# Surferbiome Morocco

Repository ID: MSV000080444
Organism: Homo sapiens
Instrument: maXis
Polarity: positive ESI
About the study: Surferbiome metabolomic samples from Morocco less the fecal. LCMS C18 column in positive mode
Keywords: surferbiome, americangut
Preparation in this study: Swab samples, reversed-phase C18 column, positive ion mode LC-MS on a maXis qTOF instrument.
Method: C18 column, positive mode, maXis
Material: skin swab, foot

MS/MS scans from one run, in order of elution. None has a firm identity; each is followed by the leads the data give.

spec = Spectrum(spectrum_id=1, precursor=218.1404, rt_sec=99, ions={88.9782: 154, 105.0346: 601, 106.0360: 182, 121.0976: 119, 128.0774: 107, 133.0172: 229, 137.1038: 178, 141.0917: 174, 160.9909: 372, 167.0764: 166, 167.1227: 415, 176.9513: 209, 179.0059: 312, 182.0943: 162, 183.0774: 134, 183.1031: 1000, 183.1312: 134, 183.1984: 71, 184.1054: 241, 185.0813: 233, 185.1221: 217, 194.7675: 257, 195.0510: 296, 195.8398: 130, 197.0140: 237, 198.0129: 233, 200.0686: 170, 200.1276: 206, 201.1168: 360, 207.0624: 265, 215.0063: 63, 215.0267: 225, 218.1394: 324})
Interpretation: Ion formula probably C10H20NO4+. Some main peaks are unassigned, so the spectrum may be mixed.

spec = Spectrum(spectrum_id=2, precursor=155.1092, rt_sec=100, ions={95.0507: (223, "C6H7O+ (C3H8O lost)"), 95.0895: 255, 97.9958: 250, 98.0706: 236, 109.1032: (563, "C8H13+ (CH2O2 lost)"), 111.0826: (241, "C7H11O+ (C2H4O lost)"), 127.0760: (236, "C7H11O2+ (C2H4 lost)"), 136.9619: 195, 137.0619: 150, 137.0984: (277, "C9H13O+ (H2O lost)"), 143.0630: 309, 155.1077: (1000, "C9H15O2+ precursor")})
Interpretation: Ion formula probably C9H15O2+.
Possible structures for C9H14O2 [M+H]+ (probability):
- 27% 5-pentyl-3H-furan-2-one, CCCCCC1=CCC(=O)O1
- 8% 3-pentyl-2H-furan-5-one, CCCCCC1=CC(=O)OC1
- 65% not listed

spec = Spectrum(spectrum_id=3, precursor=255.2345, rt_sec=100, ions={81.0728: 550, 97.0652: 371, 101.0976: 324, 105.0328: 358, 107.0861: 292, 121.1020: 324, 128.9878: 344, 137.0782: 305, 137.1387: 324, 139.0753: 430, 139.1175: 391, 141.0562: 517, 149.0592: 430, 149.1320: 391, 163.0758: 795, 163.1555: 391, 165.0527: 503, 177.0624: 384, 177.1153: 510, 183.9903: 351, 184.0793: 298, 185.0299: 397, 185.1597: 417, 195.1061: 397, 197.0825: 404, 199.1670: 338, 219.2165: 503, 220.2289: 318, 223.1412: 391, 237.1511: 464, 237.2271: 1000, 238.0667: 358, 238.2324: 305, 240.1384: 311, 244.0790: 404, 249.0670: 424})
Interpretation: Ion formula probably C16H31O2+. This scan alone may not settle the call. Some main peaks are unassigned, so the spectrum may be mixed.

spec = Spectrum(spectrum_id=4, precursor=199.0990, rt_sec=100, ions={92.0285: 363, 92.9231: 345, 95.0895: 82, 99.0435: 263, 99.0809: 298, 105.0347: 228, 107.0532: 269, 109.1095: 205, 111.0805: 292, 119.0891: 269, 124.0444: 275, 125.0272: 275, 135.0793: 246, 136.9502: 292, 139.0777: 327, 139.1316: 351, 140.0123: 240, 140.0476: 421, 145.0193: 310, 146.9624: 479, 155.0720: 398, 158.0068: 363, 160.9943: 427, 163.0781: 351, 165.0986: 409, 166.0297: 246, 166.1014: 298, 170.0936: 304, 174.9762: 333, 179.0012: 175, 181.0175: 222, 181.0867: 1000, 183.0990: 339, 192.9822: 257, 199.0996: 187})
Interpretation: Ion formula C10H15O4+; adduct and structure open. This scan alone may not settle the call. Some main peaks are unassigned, so the spectrum may be mixed.

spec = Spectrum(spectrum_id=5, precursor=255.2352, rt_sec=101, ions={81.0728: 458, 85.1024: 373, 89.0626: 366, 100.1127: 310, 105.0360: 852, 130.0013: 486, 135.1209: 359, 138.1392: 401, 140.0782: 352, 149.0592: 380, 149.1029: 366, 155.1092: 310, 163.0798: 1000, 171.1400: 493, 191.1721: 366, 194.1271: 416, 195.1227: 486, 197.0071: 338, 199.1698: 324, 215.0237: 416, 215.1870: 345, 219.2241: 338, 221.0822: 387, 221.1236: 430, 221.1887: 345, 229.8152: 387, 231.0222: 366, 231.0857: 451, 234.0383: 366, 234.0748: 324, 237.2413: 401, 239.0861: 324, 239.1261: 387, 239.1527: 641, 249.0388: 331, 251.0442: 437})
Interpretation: Ion formula probably C16H31O2+. This scan alone may not settle the call. Some main peaks are unassigned, so the spectrum may be mixed.

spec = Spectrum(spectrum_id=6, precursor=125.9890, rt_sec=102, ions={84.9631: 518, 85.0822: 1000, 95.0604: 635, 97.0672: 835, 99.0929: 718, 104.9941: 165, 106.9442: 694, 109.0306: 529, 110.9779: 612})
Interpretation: Formula: undetermined. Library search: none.

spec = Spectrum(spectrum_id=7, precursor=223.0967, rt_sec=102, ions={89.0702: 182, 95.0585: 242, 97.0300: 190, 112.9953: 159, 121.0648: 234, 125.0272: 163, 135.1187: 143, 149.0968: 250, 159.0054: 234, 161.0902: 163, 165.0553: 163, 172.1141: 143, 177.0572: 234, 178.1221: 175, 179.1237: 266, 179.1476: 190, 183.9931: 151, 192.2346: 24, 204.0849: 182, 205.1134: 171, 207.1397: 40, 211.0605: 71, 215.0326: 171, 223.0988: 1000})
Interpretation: Losses from the precursor: C2H2O3 to 149.0968. Fragments with one fitting formula: 172.1141 C12H14N+, 135.1187 C10H15+, 89.0702 C3H9N2O+. Formula: undetermined. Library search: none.

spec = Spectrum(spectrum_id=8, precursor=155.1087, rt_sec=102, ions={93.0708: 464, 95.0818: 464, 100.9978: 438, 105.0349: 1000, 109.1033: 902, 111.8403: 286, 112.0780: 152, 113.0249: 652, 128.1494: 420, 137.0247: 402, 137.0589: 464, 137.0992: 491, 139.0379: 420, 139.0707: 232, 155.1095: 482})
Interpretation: Ion formula probably C9H15O2+. Some main peaks are unassigned, so the spectrum may be mixed.
